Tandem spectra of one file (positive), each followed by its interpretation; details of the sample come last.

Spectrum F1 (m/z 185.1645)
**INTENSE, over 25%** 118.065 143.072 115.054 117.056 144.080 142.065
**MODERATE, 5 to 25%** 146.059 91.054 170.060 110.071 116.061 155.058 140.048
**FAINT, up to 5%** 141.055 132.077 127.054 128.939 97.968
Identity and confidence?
Unassigned. tR 1.1 min.

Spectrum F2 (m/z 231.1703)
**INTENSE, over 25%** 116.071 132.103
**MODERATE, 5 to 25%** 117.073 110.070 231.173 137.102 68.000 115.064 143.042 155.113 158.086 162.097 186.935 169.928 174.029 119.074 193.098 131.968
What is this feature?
Best ion formula, uncertain: C11H23N2O3+. tR 1.2 min.
Peak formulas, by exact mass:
116.071: C5H10NO2+

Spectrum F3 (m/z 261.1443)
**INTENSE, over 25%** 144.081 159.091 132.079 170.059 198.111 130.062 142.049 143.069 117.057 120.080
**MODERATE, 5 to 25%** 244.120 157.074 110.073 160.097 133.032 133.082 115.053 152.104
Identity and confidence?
Fragments with one fitting formula: 144.081 C10H10N+, 142.049 C6H8NO3+. tR 1.2 min.

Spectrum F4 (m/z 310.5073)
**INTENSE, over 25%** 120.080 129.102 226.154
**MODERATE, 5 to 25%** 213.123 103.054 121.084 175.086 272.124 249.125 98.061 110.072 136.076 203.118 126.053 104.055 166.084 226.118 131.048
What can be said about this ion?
Fragments with one fitting formula: 103.054 C8H7+, 98.061 C5H8NO+. tR 1.2 min.

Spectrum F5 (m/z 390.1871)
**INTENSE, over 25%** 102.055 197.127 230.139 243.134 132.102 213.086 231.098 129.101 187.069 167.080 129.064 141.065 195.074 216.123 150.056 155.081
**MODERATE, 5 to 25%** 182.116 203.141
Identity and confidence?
Fragments with one fitting formula: 102.055 C4H8NO2+. tR 1.2 min.

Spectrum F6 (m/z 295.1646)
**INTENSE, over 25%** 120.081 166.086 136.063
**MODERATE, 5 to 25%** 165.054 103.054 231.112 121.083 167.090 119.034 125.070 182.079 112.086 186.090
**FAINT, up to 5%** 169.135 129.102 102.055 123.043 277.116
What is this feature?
Likely formula C15H22N2O4 ([M+H]+, ion C15H23N2O4+). Likely class: Carboxylic acids and derivatives. tR 1.3 min.
Structure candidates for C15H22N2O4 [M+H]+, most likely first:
H-Leu-Tyr-OH, CC(C)CC(N)C(=O)NC(Cc1ccc(O)cc1)C(=O)O (0.12)
Ile-Tyr, CCC(C)C(N)C(=O)NC(Cc1ccc(O)cc1)C(=O)O (0.03)
not listed (0.85)
Peak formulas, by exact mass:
231.112: C13H15N2O2+ (loss of C2H8O2)
186.090: C12H12NO+
166.086: C9H12NO2+
165.054: C9H9O3+
136.063: C7H8N2O+•
125.070: C6H9N2O+
123.043: C7H7O2+
119.034: C4H7O4+
103.054: C8H7+
102.055: C4H8NO2+

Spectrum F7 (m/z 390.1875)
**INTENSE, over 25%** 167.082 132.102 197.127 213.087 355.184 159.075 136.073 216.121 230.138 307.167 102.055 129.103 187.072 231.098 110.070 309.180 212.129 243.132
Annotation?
Fragments with one fitting formula: 159.075 C6H11N2O3+, 102.055 C4H8NO2+. tR 1.3 min.

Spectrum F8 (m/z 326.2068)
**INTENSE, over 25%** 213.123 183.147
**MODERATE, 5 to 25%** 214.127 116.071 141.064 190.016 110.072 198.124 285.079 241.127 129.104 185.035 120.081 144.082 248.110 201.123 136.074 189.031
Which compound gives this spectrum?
Likely formula C16H27N3O4 ([M+H]+, ion C16H28N3O4+). tR 1.3 min.
Structure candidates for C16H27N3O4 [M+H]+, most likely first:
Ile-Pro-Pro, CCC(C)C(N)C(=O)N1CCCC1C(=O)N1CCCC1C(=O)O (0.43)
Leu-Pro-Pro, CC(C)CC(N)C(=O)N1CCCC1C(=O)N1CCCC1C(=O)O (0.09)
not listed (0.48)
Peak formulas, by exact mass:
213.123: C10H17N2O3+
201.123: C9H17N2O3+
198.124: C9H16N3O2+
116.071: C5H10NO2+

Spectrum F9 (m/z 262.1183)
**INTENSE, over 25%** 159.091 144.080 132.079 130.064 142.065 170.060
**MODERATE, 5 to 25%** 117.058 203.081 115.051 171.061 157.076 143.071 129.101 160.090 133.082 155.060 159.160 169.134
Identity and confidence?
[M+H]+ of C13H15N3O3; probably Trp-gly, NC(Cc1c[nH]c2ccccc12)C(=O)NCC(=O)O or a near isomer. Likely class: Carboxylic acids and derivatives. tR 1.4 min.
Structure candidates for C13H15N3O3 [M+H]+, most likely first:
Trp-gly, NC(Cc1c[nH]c2ccccc12)C(=O)NCC(=O)O (0.86)
not listed (0.14)
Peak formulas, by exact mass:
203.081: C11H11N2O2+ (loss of C2H5NO)
170.060: C11H8NO+ (loss of C2H8N2O2)
159.091: C10H11N2+
157.076: C10H9N2+
155.060: C10H7N2+
144.080: C10H10N+
142.065: C10H8N+
132.079: C9H10N+
130.064: C9H8N+

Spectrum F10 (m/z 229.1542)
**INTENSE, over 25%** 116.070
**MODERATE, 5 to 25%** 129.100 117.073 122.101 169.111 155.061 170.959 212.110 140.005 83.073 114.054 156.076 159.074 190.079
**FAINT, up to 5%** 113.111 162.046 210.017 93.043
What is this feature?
Best ion formula, uncertain: C11H21N2O3+. Likely class: Carboxylic acids and derivatives. tR 1.4 min.
Peak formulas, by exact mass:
116.070: C5H10NO2+
114.054: C5H8NO2+

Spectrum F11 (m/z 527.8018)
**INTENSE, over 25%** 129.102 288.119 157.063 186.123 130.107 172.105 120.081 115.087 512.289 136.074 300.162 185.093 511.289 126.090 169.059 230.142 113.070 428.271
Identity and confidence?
Fragments with one fitting formula: 115.087 C5H11N2O+. tR 1.4 min.

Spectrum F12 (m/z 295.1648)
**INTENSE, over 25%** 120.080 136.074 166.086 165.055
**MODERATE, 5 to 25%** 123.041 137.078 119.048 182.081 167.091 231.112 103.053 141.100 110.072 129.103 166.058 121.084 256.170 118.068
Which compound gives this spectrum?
Best ion formula, uncertain: C15H23N2O4+. tR 1.4 min.
Structure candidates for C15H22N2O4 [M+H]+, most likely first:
H-Leu-Tyr-OH, CC(C)CC(N)C(=O)NC(Cc1ccc(O)cc1)C(=O)O (0.07)
2-(6-aminohexanoylamino)-3-(4-hydroxyphenyl)propanoic acid, NCCCCCC(=O)NC(Cc1ccc(O)cc1)C(=O)O (0.06)
not listed (0.87)
Peak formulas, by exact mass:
231.112: C13H15N2O2+ (loss of C2H8O2)
182.081: C9H12NO3+
166.086: C9H12NO2+
165.055: C9H9O3+
136.074: C8H10NO+
123.041: C2H7N2O4+
119.048: C8H7O+
103.053: C8H7+

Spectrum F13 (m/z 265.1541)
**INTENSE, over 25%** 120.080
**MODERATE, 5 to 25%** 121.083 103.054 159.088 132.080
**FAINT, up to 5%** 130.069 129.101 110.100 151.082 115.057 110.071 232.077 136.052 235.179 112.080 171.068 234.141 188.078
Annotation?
[M+H]+ of C14H20N2O3; a weak lead is Phenylalanylvaline, CC(C)C(NC(=O)C(N)Cc1ccccc1)C(=O)O or something close to it. Likely class: Carboxylic acids and derivatives. tR 1.5 min.
Structure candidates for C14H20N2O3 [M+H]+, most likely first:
Phenylalanylvaline, CC(C)C(NC(=O)C(N)Cc1ccccc1)C(=O)O (0.14)
not listed (0.86)
Peak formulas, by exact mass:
132.080: C9H10N+
103.054: C8H7+

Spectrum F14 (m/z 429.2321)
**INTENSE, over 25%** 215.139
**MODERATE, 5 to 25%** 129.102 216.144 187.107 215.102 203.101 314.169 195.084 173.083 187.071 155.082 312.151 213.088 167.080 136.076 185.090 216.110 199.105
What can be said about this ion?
Fragments with one fitting formula: 136.076 C8H10NO+. tR 1.5 min.

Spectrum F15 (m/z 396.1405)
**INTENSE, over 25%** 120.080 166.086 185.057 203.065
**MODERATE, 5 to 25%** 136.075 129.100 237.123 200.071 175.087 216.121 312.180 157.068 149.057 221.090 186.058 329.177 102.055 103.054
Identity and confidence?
Likely formula C17H21N3O8 ([M+H]+, ion C17H22N3O8+). tR 1.6 min.
Structure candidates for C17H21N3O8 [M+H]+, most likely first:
Asp-Asp-Phe, NC(CC(=O)O)C(=O)NC(CC(=O)O)C(=O)NC(Cc1ccccc1)C(=O)O (0.32)
Phe-Asp-Asp, NC(Cc1ccccc1)C(=O)NC(CC(=O)O)C(=O)NC(CC(=O)O)C(=O)O (0.04)
NC(C(=O)O)C(=O)NC(CCC(=O)O)C(=O)NC(Cc1ccccc1)C(=O)O (in silico) (0.03)
not listed (0.61)
Peak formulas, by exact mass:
237.123: C12H17N2O3+
221.090: C11H13N2O3+
203.065: C7H11N2O5+
200.071: C12H10NO2+
185.057: C10H7N3O+•
175.087: C10H11N2O+
166.086: C9H12NO2+
149.057: C7H7N3O+•
136.075: C8H10NO+
103.054: C8H7+
102.055: C4H8NO2+

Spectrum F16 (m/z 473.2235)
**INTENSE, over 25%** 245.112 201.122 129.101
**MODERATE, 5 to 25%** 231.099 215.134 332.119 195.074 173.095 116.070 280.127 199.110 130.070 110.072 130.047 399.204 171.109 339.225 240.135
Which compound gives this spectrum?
Fragments with one fitting formula: 116.070 C5H10NO2+. tR 1.6 min.

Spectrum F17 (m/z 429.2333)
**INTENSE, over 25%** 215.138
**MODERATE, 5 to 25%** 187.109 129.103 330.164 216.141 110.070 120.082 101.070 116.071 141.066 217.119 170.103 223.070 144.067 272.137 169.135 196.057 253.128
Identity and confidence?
Fragments with one fitting formula: 116.071 C5H10NO2+, 101.070 C4H9N2O+. tR 1.7 min.

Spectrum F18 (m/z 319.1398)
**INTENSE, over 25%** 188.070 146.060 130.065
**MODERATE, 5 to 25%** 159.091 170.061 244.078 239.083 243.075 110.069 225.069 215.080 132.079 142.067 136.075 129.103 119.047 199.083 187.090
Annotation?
[M+H]+ of C15H18N4O4; probably Asn-Trp, NC(=O)CC(N)C(=O)NC(Cc1c[nH]c2ccccc12)C(=O)O or a near isomer. Likely class: Carboxylic acids and derivatives. tR 1.8 min.
Structure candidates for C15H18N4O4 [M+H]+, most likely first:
Asn-Trp, NC(=O)CC(N)C(=O)NC(Cc1c[nH]c2ccccc12)C(=O)O (0.70)
not listed (0.30)
Peak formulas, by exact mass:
243.075: C13H11N2O3+ (loss of C2H8N2O)
215.080: C12H11N2O2+
188.070: C11H10NO2+
159.091: C10H11N2+
146.060: C9H8NO+
136.075: C8H10NO+
132.079: C9H10N+
130.065: C9H8N+
119.047: C6H5N3+•

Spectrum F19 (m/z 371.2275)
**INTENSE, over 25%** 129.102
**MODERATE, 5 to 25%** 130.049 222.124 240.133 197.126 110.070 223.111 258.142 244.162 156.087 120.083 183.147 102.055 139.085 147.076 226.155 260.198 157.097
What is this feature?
Fragments with one fitting formula: 130.049 C5H8NO3+, 102.055 C4H8NO2+. tR 1.8 min.

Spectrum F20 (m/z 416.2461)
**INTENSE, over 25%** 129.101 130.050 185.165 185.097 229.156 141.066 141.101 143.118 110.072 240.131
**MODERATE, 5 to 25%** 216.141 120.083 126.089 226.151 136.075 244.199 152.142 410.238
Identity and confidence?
Fragments with one fitting formula: 130.050 C5H8NO3+. tR 1.8 min.

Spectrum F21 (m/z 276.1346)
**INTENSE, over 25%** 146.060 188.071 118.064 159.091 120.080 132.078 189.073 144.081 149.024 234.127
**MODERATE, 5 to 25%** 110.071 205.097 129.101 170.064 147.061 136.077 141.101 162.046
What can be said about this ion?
Best ion formula, uncertain: C14H18N3O3+. tR 1.9 min.
Structure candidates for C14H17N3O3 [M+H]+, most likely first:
Alanyl-tryptophan, CC(N)C(=O)NC(Cc1c[nH]c2ccccc12)C(=O)O (0.39)
tryptophylalanine, CC(NC(=O)C(N)Cc1c[nH]c2ccccc12)C(=O)O (0.03)
not listed (0.58)
Peak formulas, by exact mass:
205.097: C11H13N2O2+ (loss of C3H5NO)
188.071: C11H10NO2+ (loss of C3H8N2O)
159.091: C10H11N2+
149.024: C8H5O3+
146.060: C9H8NO+
144.081: C10H10N+
141.101: C7H13N2O+
118.064: C8H8N+
110.071: C5H8N3+

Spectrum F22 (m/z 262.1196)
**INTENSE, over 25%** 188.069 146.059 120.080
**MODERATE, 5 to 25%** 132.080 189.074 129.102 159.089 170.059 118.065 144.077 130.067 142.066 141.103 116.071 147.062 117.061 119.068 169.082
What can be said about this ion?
[M+H]+ of C13H15N3O3; a weak lead is Glycyl-tryptophan, NCC(=O)NC(Cc1c[nH]c2ccccc12)C(=O)O or something close to it. Likely class: Carboxylic acids and derivatives. tR 1.9 min.
Structure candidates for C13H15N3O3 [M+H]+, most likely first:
Glycyl-tryptophan, NCC(=O)NC(Cc1c[nH]c2ccccc12)C(=O)O (0.68)
not listed (0.32)
Peak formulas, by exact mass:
188.069: C11H10NO2+ (loss of C2H6N2O)
170.059: C11H8NO+ (loss of C2H8N2O2)
146.059: C9H8NO+
142.066: C10H8N+
141.103: C7H13N2O+
132.080: C9H10N+
118.065: C8H8N+
116.071: C5H10NO2+

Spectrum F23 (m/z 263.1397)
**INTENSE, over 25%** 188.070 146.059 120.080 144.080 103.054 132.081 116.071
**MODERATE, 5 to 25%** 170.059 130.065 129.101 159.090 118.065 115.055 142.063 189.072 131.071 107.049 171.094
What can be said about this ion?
Best ion formula, uncertain: C11H23N2O3S+. This spectrum alone may not be enough to confirm it. tR 1.9 min.
Peak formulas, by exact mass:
171.094: C8H15N2S+ (loss of C3H8O3)
159.090: C10H11N2+
144.080: C10H10N+
132.081: C9H10N+
130.065: C9H8N+
118.065: C8H8N+
116.071: C5H10NO2+
115.055: C9H7+
107.049: C7H7O+
103.054: C8H7+

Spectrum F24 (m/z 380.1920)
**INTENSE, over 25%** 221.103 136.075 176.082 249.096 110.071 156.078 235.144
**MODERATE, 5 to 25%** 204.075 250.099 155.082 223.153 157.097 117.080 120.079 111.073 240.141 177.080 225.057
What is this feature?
Best ion formula, uncertain: C17H26N5O5+. tR 2.0 min.
Structure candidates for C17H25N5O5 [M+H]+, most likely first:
CC(C)CC(NC(=O)C(Cc1cnc[nH]1)NC(=O)C1CCC(=O)N1)C(=O)O (in silico) (0.05)
COC(=O)C(NC(=O)C(Cc1cnc[nH]1)NC(=O)C1CCC(=O)N1)C(C)C (in silico) (0.04)
CCC(C)C(NC(=O)C(Cc1cnc[nH]1)NC(=O)C1CCC(=O)N1)C(=O)O (in silico) (0.03)
not listed (0.88)
Peak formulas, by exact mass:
249.096: C11H13N4O3+
235.144: C13H19N2O2+
221.103: C10H13N4O2+
204.075: C10H10N3O2+
176.082: C9H10N3O+
157.097: C7H13N2O2+
155.082: C7H11N2O2+
136.075: C8H10NO+
110.071: C5H8N3+

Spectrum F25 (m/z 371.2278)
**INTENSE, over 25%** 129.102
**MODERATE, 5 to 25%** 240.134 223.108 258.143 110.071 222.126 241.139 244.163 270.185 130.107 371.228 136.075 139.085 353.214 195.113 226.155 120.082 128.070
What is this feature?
Best ion formula, uncertain: C17H31N4O5+. tR 2.1 min.
Peak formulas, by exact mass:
371.228: C17H31N4O5+ precursor
258.143: C11H20N3O4+
240.134: C11H18N3O3+
226.155: C11H20N3O2+
223.108: C11H15N2O3+
222.126: C16H16N+
195.113: C10H15N2O2+
139.085: C7H11N2O+
136.075: C8H10NO+
128.070: C6H10NO2+
110.071: C5H8N3+

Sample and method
Species: Homo sapiens
Instrument: maXis
Preparation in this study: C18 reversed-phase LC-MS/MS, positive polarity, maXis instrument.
Run details: clinical group: inflammatory bowel disease; material: stool; method: C18 LC-MS/MS, positive mode, maXis
Dataset: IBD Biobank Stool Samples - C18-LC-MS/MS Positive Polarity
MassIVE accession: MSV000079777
